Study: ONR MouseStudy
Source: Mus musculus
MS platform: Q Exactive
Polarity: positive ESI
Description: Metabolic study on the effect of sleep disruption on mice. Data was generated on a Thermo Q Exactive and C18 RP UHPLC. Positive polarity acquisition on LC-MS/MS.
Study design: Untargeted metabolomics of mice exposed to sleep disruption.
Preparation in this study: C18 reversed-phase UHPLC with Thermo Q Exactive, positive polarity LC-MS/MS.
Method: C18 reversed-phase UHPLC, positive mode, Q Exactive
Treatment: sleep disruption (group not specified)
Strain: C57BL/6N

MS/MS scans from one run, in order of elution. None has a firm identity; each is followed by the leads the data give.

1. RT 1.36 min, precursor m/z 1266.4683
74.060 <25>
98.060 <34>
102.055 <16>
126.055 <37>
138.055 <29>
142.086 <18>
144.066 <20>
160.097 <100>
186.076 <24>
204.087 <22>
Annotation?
Low-mass fragments fit 144.066 C6H10NO3+, 102.055 C4H8NO2+, 74.060 C3H8NO+.

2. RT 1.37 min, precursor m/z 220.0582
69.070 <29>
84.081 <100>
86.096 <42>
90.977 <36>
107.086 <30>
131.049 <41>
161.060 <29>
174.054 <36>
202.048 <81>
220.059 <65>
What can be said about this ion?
Ion formula probably C9H11NNaO4+. This ion alone may not settle the call.
Assigned peaks: 69.070: C5H9+ | 84.081: C5H10N+ | 107.086: C8H11+ | 131.049: C9H7O+ (loss of H4NNaO3) | 202.048: C9H9NNaO3+ (loss of H2O) | 220.059: precursor

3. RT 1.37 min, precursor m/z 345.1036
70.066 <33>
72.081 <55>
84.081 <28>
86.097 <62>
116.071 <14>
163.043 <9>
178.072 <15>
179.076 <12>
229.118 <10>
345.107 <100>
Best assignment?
Tentative formulas, best first: C12H17N4O8+ (score 0.68, explains 83%). The first would be C12H16N4O8 as [M+H]+. Assuming C12H17N4O8+: fragment formulas: 229.118 C10H17N2O4+, 178.072 C6H12NO5+, 116.071 C5H10NO2+, 86.097 C5H12N+, 84.081 C5H10N+, 72.081 C4H10N+, 70.066 C4H8N+.

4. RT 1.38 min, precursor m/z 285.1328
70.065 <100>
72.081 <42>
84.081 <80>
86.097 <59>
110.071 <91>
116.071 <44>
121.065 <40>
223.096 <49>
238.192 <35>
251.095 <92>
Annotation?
Low-mass fragments fit 116.071 C5H10NO2+, 86.097 C5H12N+, 84.081 C5H10N+, 72.081 C4H10N+, 70.065 C4H8N+. Commonly read as 86.097 (leucine or isoleucine immonium), 84.081 (lysine or pipecolate immonium), 70.065 (proline immonium), though other structures fit.

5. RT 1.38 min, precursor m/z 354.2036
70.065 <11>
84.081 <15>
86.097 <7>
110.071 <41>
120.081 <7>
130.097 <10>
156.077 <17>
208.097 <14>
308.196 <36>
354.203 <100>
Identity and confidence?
C17H28N3O5+; most likely C17H27N3O5 as [M+H]+. No structure assigned.
Assigned peaks: 70.065: C4H8N+ | 84.081: C5H10N+ | 86.097: C5H12N+ | 110.071: C5H8N3+ | 120.081: C8H10N+ | 130.097: C5H12N3O+ | 156.077: C6H10N3O2+ | 208.097: C11H14NO3+ | 308.196: C16H26N3O3+ (loss of CH2O2) | 354.203: precursor

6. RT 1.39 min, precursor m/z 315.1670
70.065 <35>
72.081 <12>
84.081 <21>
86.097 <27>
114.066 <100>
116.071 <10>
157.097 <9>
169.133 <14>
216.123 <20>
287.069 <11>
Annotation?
Tentative formulas, best first: C13H23N4O5+ (score 0.52, explains 89%). The first would be C13H22N4O5 as [M+H]+. Assuming C13H23N4O5+: main product ions: 216.123 C10H18NO4+, 169.133 C9H17N2O+, 157.097 C7H13N2O2+, 114.066 C4H8N3O+, 86.097 C5H12N+, 84.081 C5H10N+, 72.081 C4H10N+, 70.065 C4H8N+.

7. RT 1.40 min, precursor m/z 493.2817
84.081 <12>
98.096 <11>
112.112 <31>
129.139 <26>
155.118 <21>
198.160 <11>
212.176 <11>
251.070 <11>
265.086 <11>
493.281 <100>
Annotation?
Tentatively O=C1CC2NCCCNCCCCN(CCCN1)C(=O)C1c3c(cccc32)OC1c1ccc(O)cc1 or a related isomer (C28H36N4O4, [M+H]+).
Assigned peaks: 84.081: C5H10N+ | 98.096: C6H12N+ | 112.112: C7H14N+ | 129.139: C7H17N2+ | 155.118: C8H15N2O+ | 198.160: C10H20N3O+ | 212.176: C11H22N3O+ | 251.070: C16H11O3+ | 265.086: C17H13O3+ | 493.281: precursor
Structure candidates for C28H36N4O4 [M+H]+, most likely first: 30% O=C1C2c3cc(ccc3OC2c2ccc(O)cc2)C2CC(O)=NCCCN1CCCCNCCCN2 | 18% O=C1CC2NCCCNCCCCN(CCCN1)C(=O)C1c3c(cccc32)OC1c1ccc(O)cc1 | 8% O=C1CC2NCCCNCCCCN(CCCN1)C(=O)C=Cc1ccc(O)c(c1)Oc1ccc2cc1 | 44% none of these

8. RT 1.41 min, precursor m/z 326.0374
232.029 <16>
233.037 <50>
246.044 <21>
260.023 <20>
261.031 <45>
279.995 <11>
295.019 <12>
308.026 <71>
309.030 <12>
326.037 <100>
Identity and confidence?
[M+H]+ of C11H11N5O3S2, probably Urothion, CSc1c(C(O)CO)sc2nc3nc(N)[nH]c(=O)c3nc12.
Assigned peaks: 232.029: C9H6N5OS+ (loss of C2H6O2S) | 246.044: C10H8N5OS+ (loss of CH4O2S) | 260.023: C10H6N5O2S+ (loss of CH6OS) | 261.031: C10H7N5O2S+• | 279.995: C9H6N5O2S2+ (loss of C2H6O) | 295.019: C10H9N5O2S2+• | 308.026: C11H10N5O2S2+ (loss of H2O) | 326.037: precursor
Structure candidates for C11H11N5O3S2 [M+H]+, most likely first: 77% Urothion, CSc1c(C(O)CO)sc2nc3nc(N)[nH]c(=O)c3nc12 | 23% none of these
